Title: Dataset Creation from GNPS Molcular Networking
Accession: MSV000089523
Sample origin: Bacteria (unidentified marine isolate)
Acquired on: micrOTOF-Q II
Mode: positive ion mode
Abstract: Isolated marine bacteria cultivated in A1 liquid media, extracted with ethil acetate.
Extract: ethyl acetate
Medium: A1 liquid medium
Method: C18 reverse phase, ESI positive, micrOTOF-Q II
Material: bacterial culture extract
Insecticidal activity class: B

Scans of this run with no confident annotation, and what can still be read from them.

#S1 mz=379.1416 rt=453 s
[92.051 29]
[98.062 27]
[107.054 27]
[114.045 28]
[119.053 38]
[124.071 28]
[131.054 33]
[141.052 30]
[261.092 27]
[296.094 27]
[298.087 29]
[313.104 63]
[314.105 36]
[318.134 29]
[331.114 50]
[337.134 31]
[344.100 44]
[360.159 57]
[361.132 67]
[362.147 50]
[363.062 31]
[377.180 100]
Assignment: Neutral losses: H2O to 361.132, H2O + NH3 to 344.100.

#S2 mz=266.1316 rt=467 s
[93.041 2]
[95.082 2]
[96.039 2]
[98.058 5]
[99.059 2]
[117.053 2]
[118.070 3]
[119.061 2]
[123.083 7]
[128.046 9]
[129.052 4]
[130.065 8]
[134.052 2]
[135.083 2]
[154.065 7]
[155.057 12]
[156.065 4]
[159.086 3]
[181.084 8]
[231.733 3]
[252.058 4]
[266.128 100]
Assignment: By mass alone: 130.065 C9H8N+, 117.053 C5H9O3+.

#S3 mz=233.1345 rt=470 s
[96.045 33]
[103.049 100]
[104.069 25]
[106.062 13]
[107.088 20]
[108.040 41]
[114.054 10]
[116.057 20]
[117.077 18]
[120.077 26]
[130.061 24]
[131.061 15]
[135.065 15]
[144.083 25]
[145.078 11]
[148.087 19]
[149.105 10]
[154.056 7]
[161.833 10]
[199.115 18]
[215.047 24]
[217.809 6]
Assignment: No annotation.
